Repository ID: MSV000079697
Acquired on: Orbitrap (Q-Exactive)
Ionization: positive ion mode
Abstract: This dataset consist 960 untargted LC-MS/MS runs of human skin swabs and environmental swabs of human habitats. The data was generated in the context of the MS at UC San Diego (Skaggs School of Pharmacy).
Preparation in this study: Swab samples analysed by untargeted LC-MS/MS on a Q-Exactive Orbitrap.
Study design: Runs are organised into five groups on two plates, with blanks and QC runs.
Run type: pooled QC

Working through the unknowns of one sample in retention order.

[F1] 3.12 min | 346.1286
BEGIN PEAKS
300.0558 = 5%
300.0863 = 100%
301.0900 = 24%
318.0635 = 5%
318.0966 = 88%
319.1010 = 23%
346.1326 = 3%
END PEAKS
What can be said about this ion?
Likely formula C18H19NO6 ([M+H]+, ion C18H20NO6+).

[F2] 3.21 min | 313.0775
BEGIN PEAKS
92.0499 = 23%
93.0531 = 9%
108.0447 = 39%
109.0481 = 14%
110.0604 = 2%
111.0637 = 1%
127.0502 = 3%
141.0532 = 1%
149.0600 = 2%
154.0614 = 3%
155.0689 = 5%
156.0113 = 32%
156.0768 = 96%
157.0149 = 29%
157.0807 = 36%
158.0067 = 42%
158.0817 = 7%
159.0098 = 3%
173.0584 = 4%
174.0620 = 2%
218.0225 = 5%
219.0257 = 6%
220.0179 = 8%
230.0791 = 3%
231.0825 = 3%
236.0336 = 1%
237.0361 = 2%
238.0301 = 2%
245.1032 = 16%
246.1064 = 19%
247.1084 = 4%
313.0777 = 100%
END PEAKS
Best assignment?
Tentatively Sulfadimethoxine, COc1cc(NS(=O)(=O)c2ccc(N)cc2)nc(OC)n1 (C12H14N4O4S, [M+H]+). What was isolated is the M+2 isotope of that ion. Confidence 0.60.

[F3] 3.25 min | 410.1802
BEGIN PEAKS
153.0195 = 4% [C7H5O4+]
178.0864 = 38% [C10H12NO2+]
188.1095 = 9%
199.0262 = 3%
200.1087 = 5%
204.1016 = 39% [C12H14NO2+]
219.1271 = 4%
222.1139 = 8% [C12H16NO3+]
228.0092 = 4%
228.1056 = 24%
237.1358 = 17% [C13H19NO3+•]
244.1011 = 4%
256.0962 = 19%
260.1323 = 11%
272.0925 = 21%
286.1100 = 4%
288.1258 = 4%
300.0868 = 55%
301.0952 = 5%
304.1177 = 29% [C16H18NO5+]
306.1380 = 14%
318.1016 = 9%
318.1384 = 18%
332.1181 = 26%
332.1532 = 12%
333.1194 = 8%
333.1574 = 4%
334.1678 = 8%
346.1284 = 30% [C18H20NO6+]
350.1594 = 100% [C18H24NO6+]
351.1622 = 25%
364.1415 = 7%
378.1545 = 42% [C19H24NO7+]
379.1632 = 12% [C19H25NO7+•]
382.1856 = 51% [C19H28NO7+]
383.1968 = 16%
END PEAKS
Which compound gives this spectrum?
Likely formula C20H27NO8 ([M+H]+, ion C20H28NO8+). Confidence 0.85.

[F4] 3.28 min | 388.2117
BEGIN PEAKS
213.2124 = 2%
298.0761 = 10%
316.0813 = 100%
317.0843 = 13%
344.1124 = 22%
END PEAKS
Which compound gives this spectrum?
Tentative composition C22H30NO5+. A better scan would help confirm this. Some main peaks are unassigned, so the spectrum may be mixed.

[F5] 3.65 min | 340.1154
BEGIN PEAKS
77.8787 = 6%
105.0522 = 6%
224.9414 = 11%
296.1261 = 52% [C16H19NNaO3+]
340.1151 = 100% [precursor]
END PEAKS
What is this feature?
Tentative composition C17H19NNaO5+. Confidence 0.52.

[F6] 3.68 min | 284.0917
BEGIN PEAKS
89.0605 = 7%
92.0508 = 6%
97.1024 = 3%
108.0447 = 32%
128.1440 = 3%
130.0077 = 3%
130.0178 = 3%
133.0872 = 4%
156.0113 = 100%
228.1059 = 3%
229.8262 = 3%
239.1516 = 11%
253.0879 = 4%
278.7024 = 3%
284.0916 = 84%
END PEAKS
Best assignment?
Low-mass fragments fit 108.0447 C6H6NO+, 89.0605 C4H9O2+. No confident formula. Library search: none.

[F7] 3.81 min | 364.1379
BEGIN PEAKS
162.0912 = 4% [C10H12NO+]
190.1224 = 8% [C12H16NO+]
206.9319 = 1%
216.1020 = 3%
217.1094 = 15% [C13H15NO2+•]
218.1173 = 100% [C13H16NO2+]
219.1206 = 18%
224.9432 = 1%
246.1485 = 7% [C15H20NO2+]
247.1551 = 1%
290.1384 = 5% [C16H20NO4+]
300.1276 = 2%
318.1334 = 9% [C17H20NO5+]
319.1422 = 1%
346.1280 = 20% [C18H20NO6+]
347.1318 = 6%
END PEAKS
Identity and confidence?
Likely formula C18H21NO7 ([M+H]+, ion C18H22NO7+). Confidence 0.73.

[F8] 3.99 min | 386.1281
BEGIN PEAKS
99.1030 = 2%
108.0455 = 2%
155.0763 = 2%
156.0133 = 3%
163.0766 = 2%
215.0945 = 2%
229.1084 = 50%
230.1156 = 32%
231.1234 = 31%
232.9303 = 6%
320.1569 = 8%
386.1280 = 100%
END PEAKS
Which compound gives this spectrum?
Likely formula C18H19N5O3S ([M+H]+, ion C18H20N5O3S+).

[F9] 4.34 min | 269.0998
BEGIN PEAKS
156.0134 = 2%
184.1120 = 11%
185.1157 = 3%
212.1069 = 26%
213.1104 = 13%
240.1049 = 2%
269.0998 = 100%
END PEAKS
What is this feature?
Likely formula C16H13NO3 ([M+H]+, ion C16H14NO3+). What was isolated is the M+1 isotope of that ion. Confidence 0.73.

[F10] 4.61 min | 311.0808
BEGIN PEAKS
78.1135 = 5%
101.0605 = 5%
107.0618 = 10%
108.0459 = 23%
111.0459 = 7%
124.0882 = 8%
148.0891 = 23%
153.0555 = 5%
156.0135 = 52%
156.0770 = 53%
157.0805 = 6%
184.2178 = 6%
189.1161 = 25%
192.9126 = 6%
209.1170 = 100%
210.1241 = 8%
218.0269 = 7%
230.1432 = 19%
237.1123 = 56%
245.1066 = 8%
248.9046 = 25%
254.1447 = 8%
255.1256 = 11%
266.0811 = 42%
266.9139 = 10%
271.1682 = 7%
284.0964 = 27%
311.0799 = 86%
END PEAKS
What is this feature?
Tentatively Sulfadimethoxine, COc1cc(NS(=O)(=O)c2ccc(N)cc2)nc(OC)n1 (C12H14N4O4S, [M+H]+).

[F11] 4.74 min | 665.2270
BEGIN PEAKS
336.1202 = 14% [C15H23KNO5+]
337.1246 = 3%
352.0936 = 100%
353.0971 = 21%
354.0941 = 6%
END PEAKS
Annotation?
Tentative composition C36H38KN2O8+. Another ion of the same compound would help confirm this. Confidence 0.56.

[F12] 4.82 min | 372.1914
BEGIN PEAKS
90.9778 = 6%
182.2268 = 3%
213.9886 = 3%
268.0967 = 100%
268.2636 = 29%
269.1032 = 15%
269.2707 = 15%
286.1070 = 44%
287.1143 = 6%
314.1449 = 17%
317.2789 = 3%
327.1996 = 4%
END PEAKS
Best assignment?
Candidate ion formulas, none certain: C20H26N3O4+, score 0.16. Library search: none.

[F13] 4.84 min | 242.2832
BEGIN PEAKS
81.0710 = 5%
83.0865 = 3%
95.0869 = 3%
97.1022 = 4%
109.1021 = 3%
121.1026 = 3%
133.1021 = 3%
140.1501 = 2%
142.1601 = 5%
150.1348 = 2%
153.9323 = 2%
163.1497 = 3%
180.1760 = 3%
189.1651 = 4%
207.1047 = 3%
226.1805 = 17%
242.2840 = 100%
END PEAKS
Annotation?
The ion is C16H36N+. A better scan would help confirm this.

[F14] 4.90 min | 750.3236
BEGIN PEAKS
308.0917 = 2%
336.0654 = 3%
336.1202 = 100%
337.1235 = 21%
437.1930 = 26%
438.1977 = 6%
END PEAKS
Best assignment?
Candidate ion formulas, none certain: C39H48N3O12+, score 0.19. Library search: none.

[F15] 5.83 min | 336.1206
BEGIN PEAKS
79.0553 = 1% [C6H7+]
81.0704 = 10% [C6H9+]
83.0861 = 15% [C6H11+]
85.1017 = 4% [C6H13+]
86.0614 = 1%
93.0703 = 4% [C7H9+]
95.0870 = 11%
97.0653 = 4% [C6H9O+]
97.1016 = 16% [C7H13+]
100.0762 = 4% [C5H10NO+]
107.0870 = 4%
109.1014 = 11% [C8H13+]
111.0808 = 4% [C7H11O+]
111.1171 = 8% [C8H15+]
114.0918 = 4% [C6H12NO+]
121.1028 = 7%
123.1168 = 6% [C9H15+]
125.0978 = 3%
125.1340 = 3%
128.1085 = 3%
135.1186 = 7%
137.1343 = 2%
139.1135 = 2%
142.1245 = 2%
149.1323 = 6%
151.1490 = 1%
153.1285 = 1%
163.1503 = 3%
170.1549 = 2%
177.1659 = 2%
181.1604 = 1%
303.3047 = 7%
308.0934 = 3%
319.3049 = 3%
321.3143 = 9%
336.1202 = 100% [precursor]
END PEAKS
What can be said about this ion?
[M+Na]+ of C18H19NO4, probably Coumarin 314, CCOC(=O)c1cc2cc3c4c(c2oc1=O)CCCN4CCC3. Another ion of the same compound would help confirm this. Confidence 0.88.

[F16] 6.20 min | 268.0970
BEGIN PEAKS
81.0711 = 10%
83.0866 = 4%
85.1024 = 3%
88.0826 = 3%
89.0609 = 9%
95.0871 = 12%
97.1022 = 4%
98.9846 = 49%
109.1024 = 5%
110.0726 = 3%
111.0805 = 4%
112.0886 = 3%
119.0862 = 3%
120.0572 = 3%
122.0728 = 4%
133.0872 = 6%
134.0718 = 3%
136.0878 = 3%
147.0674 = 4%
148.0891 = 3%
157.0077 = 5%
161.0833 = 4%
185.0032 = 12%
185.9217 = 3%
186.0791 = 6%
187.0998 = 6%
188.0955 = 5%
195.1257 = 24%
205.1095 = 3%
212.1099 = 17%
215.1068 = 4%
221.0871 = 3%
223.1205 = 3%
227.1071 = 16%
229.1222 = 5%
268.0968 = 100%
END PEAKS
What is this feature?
Low-mass fragments fit 134.0718 C7H8N3+, 119.0862 C9H11+, 111.0805 C7H11O+. No confident formula. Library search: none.
